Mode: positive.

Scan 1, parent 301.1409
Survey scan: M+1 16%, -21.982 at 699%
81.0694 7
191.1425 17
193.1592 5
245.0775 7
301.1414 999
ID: [M+Na]+ of C16H22O4; a weak lead is Dibutyl phthalate, CCCCOC(=O)c1ccccc1C(=O)OCCCC or something close to it. Confidence 0.53. Observed at 367 s. Energy setting: 30.
Structure candidates for C16H22O4 [M+Na]+, most likely first: Dibutyl phthalate, CCCCOC(=O)c1ccccc1C(=O)OCCCC (48%); Diisobutyl phthalate, CC(C)COC(=O)c1ccccc1C(=O)OCC(C)C (24%); Dibutyl terephthalate, CCCCOC(=O)c1ccc(C(=O)OCCCC)cc1 (7%); not listed (21%)
Peaks: 301.1414 C16H22NaO4+ precursor; 245.0775 C12H14NaO4+ (C4H8 lost); 193.1592 C13H21O+ (C3HNaO3 lost); 191.1425 C13H19O+ (C3H3NaO3 lost); 81.0694 C6H9+

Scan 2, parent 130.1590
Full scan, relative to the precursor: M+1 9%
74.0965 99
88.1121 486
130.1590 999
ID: The ion is C8H20N+. Likely class: Organonitrogen compounds. Confidence 1.00. Observed at 368 s. Energy setting: 30.
Peaks: 130.1590 C8H20N+ precursor; 88.1121 C5H14N+ (C3H6 lost); 74.0965 C4H12N+ (C4H8 lost)

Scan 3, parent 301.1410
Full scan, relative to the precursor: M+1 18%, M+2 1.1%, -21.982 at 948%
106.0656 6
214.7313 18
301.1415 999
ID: The ion is C16H22NaO4+. This scan alone may not settle the call. Observed at 372 s. Energy setting: 30.

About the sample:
Sample origin: Homo sapiens
Acquired on: Thermo Q Exactive HF hybrid Orbitrap
Study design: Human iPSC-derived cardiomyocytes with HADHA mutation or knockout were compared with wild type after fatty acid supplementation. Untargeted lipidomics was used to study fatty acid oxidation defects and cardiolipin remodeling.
Sample: time: 12 days; material: iPSC-derived cardiomyocytes; mass range: lowmz; method: reversed phase C18, positive mode; treatment: fatty acid supplementation; genotype: wild type
Project: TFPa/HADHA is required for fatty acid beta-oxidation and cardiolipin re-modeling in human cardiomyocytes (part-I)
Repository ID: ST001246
